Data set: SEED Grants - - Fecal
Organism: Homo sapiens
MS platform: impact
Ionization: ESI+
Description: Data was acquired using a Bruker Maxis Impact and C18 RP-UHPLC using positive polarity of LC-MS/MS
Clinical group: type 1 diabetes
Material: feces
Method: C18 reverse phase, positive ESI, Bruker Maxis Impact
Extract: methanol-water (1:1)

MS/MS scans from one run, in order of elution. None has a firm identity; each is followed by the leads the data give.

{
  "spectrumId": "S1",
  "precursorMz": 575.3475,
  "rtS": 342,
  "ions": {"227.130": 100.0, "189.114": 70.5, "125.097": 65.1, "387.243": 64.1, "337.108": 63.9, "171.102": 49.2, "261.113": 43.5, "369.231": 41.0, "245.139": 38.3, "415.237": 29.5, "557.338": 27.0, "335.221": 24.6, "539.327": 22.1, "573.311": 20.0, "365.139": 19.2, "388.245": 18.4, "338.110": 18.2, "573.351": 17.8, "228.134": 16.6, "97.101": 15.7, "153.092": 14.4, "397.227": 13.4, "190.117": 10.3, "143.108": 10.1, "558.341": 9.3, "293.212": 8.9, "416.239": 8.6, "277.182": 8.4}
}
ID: Tentative composition C29H51O11+.
Peak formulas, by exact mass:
- 97.101: C7H13+
- 125.097: C8H13O+
- 143.108: C8H15O2+
- 153.092: C9H13O2+
- 171.102: C9H15O3+
- 189.114: C9H17O4+
- 227.130: C12H19O4+
- 245.139: C12H21O5+
- 261.113: C15H17O4+
- 277.182: C17H25O3+
- 293.212: C18H29O3+
- 335.221: C20H31O4+
- 369.231: C20H33O6+
- 387.243: C20H35O7+
- 397.227: C21H33O7+
- 415.237: C21H35O8+
- 539.327: C29H47O9+
- 557.338: C29H49O10+

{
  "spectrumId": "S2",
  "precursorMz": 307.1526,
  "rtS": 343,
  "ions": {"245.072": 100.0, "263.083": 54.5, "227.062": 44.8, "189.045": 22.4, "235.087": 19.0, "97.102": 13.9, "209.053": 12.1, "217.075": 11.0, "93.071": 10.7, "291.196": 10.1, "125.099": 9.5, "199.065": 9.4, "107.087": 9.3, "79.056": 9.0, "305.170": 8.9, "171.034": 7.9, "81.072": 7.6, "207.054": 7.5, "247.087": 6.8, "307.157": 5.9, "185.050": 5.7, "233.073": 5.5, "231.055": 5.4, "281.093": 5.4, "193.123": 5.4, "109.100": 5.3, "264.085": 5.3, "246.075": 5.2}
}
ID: Tentative composition C15H24NaO5+. This spectrum alone may not be enough to confirm it. Some main peaks are unassigned, so the spectrum may be mixed.

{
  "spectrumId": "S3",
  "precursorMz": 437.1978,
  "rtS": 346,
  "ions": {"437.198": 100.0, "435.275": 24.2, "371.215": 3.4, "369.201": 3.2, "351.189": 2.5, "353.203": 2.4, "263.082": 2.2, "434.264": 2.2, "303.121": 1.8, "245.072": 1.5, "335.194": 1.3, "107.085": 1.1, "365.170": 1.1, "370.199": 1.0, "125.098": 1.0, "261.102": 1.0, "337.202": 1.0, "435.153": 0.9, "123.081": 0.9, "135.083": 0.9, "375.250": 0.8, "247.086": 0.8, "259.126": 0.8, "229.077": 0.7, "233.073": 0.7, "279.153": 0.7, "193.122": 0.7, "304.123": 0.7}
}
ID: Tentative composition C24H30NaO6+. A better scan would help confirm this.

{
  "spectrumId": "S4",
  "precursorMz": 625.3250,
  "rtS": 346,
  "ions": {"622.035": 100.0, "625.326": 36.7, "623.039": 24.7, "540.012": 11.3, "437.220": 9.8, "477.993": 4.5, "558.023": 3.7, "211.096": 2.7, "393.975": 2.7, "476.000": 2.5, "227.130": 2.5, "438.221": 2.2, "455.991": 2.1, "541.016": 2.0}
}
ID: Tentative composition C30H50NaO12+. Another ion of the same compound would help confirm this. Some main peaks are unassigned, so the spectrum may be mixed.

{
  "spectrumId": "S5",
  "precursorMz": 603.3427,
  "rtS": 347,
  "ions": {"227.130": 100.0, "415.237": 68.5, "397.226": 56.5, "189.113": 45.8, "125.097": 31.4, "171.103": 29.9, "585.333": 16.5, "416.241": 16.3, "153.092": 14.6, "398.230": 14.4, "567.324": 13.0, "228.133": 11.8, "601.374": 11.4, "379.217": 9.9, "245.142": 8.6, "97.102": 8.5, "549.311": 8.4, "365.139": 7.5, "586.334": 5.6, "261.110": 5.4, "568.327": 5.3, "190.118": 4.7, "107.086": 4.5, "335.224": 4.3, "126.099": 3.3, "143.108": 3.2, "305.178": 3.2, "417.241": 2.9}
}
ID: Tentative composition C30H51O12+.
Peak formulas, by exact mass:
- 97.102: C7H13+
- 107.086: C8H11+
- 125.097: C8H13O+
- 153.092: C9H13O2+
- 171.103: C9H15O3+
- 189.113: C9H17O4+
- 227.130: C12H19O4+
- 245.142: C12H21O5+
- 261.110: C15H17O4+
- 335.224: C20H31O4+
- 397.226: C21H33O7+
- 415.237: C21H35O8+
- 549.311: C30H45O9+
- 567.324: C30H47O10+
- 585.333: C30H49O11+

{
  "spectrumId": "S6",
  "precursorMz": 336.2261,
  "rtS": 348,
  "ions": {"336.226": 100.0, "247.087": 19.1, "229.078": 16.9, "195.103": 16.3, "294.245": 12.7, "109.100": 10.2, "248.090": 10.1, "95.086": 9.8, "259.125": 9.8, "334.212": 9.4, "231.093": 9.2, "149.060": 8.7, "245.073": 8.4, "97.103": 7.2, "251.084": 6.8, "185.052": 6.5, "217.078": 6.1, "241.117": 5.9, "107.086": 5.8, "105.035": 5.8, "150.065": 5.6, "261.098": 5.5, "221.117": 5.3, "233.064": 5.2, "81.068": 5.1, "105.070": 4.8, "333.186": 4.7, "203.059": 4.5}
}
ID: Low-mass fragments fit 107.086 C8H11+, 97.103 C7H13+. Formula: undetermined. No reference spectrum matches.

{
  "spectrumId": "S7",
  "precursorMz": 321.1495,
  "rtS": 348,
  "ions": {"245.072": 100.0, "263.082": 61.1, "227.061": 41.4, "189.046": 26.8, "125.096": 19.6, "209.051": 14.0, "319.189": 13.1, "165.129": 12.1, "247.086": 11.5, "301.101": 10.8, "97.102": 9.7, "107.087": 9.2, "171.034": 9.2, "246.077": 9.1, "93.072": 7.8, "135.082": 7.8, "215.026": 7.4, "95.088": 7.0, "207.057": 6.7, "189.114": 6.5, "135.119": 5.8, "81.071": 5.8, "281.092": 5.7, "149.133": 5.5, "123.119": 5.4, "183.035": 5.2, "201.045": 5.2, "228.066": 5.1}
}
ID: Low-mass fragments fit 149.133 C11H17+, 135.119 C10H15+, 123.119 C9H15+, 107.087 C8H11+, 97.102 C7H13+, 95.088 C7H11+, 93.072 C7H9+, 81.071 C6H9+. Formula: undetermined. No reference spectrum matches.

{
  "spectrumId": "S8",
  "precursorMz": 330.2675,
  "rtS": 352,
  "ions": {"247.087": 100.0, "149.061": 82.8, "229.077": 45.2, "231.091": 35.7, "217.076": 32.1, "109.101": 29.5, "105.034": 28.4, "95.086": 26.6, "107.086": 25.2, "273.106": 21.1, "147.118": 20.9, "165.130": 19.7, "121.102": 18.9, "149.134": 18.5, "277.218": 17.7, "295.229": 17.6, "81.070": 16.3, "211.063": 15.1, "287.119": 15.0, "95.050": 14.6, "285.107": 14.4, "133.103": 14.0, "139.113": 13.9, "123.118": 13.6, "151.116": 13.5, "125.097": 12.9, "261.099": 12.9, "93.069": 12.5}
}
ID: The ion is C18H36NO4+. Estimated probability 0.91.
Peak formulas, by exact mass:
- 81.070: C6H9+
- 93.069: C7H9+
- 95.050: C6H7O+
- 95.086: C7H11+
- 105.034: C7H5O+
- 107.086: C8H11+
- 109.101: C8H13+
- 121.102: C9H13+
- 123.118: C9H15+
- 125.097: C8H13O+
- 133.103: C10H13+
- 139.113: C9H15O+
- 147.118: C11H15+
- 149.061: C9H9O2+
- 149.134: C11H17+
- 165.130: C11H17O+
- 277.218: C18H29O2+
- 295.229: C18H31O3+

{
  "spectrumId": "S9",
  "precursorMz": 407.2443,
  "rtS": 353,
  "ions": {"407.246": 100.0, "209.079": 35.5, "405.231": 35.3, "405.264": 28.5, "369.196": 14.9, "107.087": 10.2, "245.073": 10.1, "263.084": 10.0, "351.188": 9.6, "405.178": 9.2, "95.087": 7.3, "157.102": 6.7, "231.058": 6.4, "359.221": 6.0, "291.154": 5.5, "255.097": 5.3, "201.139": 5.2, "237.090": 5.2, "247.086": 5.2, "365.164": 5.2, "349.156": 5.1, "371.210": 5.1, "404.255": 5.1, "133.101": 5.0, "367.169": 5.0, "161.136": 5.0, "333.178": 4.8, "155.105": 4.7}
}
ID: Low-mass fragments fit 107.087 C8H11+, 95.087 C7H11+. Formula: undetermined. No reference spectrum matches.

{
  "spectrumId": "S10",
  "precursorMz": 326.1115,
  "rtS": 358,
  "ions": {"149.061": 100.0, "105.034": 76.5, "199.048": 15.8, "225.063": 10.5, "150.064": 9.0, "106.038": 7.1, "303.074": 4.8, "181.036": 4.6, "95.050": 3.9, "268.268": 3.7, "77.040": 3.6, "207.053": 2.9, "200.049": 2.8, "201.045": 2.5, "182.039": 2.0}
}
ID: Formula candidates: C15H15F3N3O2+, score 0.08. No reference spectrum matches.

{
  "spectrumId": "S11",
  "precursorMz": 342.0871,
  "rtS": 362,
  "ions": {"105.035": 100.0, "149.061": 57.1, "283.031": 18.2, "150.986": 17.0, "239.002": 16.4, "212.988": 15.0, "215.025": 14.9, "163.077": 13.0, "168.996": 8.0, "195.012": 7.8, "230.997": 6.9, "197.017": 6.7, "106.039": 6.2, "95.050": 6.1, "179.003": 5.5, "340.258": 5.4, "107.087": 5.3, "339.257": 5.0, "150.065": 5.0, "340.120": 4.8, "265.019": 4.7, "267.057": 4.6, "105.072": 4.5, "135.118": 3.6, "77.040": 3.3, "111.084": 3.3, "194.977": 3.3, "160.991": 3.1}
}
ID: Low-mass fragments fit 107.087 C8H11+. Formula: undetermined. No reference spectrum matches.

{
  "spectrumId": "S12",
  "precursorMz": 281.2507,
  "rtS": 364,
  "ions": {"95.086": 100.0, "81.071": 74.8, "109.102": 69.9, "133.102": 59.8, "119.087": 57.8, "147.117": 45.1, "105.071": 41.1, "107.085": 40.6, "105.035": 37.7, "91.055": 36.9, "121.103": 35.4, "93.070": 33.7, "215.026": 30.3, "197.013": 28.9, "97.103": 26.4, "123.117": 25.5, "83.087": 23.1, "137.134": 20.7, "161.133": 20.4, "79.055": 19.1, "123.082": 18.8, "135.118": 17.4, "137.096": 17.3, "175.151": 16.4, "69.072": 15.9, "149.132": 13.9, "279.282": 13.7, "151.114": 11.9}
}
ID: Tentative composition C18H33O2+. Estimated probability 0.80.
Peak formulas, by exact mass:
- 69.072: C5H9+
- 79.055: C6H7+
- 81.071: C6H9+
- 83.087: C6H11+
- 91.055: C7H7+
- 93.070: C7H9+
- 95.086: C7H11+
- 97.103: C7H13+
- 105.071: C8H9+
- 107.085: C8H11+
- 109.102: C8H13+
- 119.087: C9H11+
- 121.103: C9H13+
- 123.082: C8H11O+
- 123.117: C9H15+
- 133.102: C10H13+
- 135.118: C10H15+
- 137.096: C9H13O+
- 137.134: C10H17+
- 147.117: C11H15+
- 149.132: C11H17+

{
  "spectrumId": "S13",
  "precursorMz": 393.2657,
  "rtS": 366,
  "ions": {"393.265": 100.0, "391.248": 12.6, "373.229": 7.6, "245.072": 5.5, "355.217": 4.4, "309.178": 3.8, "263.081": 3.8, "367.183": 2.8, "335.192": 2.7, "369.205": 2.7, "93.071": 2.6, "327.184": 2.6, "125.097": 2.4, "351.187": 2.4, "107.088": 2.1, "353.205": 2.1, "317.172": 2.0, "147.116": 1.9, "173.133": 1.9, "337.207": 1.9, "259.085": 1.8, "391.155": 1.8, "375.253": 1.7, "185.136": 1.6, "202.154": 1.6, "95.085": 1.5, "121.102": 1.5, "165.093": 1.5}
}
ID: Losses from the precursor: H2O to 375.253. Low-mass fragments fit 121.102 C9H13+, 93.071 C7H9+. Formula: undetermined. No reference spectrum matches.

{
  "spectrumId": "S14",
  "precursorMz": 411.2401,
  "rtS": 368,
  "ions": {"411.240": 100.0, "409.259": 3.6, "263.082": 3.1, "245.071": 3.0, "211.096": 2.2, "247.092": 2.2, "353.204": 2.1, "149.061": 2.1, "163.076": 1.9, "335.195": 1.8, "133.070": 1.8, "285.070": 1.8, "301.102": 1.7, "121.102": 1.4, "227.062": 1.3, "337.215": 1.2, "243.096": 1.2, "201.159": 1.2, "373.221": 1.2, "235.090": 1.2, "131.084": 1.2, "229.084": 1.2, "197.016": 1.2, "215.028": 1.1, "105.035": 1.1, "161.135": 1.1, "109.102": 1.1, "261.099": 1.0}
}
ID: Tentative composition C20H36NaO7+. Another ion of the same compound would help confirm this.

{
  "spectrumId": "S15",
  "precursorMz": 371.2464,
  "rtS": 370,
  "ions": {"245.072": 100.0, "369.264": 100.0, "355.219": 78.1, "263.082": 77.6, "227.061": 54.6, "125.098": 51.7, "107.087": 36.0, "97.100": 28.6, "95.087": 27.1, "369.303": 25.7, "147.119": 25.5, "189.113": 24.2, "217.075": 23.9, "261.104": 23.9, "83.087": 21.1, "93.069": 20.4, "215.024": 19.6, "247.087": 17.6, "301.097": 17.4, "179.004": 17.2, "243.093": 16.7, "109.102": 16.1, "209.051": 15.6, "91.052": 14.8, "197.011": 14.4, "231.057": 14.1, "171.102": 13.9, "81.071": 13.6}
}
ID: Tentative composition C20H35O6+. A better scan would help confirm this. Some main peaks are unassigned, so the spectrum may be mixed.

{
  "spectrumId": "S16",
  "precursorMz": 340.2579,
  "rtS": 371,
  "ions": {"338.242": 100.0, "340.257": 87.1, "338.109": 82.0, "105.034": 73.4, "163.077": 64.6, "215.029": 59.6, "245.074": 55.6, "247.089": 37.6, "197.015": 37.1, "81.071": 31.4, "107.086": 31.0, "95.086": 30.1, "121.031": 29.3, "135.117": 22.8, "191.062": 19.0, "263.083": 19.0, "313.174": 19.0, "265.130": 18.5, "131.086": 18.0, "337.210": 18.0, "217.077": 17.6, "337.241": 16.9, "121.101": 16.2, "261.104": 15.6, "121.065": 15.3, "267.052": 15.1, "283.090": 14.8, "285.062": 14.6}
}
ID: Low-mass fragments fit 95.086 C7H11+, 81.071 C6H9+. Formula: undetermined. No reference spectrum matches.

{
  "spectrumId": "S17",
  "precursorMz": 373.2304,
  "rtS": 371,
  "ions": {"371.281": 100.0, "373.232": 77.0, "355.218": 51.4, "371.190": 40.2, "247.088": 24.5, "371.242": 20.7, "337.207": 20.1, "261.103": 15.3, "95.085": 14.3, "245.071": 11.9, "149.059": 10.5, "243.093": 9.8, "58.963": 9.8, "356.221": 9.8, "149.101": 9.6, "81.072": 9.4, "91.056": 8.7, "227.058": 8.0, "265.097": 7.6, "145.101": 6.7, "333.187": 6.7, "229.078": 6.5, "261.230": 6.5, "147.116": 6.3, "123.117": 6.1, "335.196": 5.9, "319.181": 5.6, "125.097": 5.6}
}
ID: Losses from the precursor: H2O to 355.218, 2 H2O to 337.207. Formula: undetermined. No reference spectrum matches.

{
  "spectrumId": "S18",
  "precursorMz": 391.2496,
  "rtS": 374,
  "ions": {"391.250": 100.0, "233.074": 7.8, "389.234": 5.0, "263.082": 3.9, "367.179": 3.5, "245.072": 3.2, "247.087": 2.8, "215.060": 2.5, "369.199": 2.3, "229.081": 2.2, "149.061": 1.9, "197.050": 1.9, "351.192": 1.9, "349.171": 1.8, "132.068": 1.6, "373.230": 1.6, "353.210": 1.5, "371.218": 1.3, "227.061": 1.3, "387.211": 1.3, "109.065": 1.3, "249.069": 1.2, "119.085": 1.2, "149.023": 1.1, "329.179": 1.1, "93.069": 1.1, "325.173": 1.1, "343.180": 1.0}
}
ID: Tentative composition C21H36NaO5+. Another ion of the same compound would help confirm this.

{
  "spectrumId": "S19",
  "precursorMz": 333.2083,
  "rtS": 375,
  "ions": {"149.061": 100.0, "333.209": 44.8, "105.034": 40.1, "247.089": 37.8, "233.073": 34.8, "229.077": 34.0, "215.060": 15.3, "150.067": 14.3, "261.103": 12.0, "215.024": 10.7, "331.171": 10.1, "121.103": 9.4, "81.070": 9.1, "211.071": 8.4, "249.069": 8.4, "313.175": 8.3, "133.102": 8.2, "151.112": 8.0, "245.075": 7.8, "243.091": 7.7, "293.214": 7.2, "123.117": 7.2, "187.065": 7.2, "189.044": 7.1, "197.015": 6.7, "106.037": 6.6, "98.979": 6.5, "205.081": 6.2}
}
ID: Tentative composition C20H29O4+. A better scan would help confirm this.
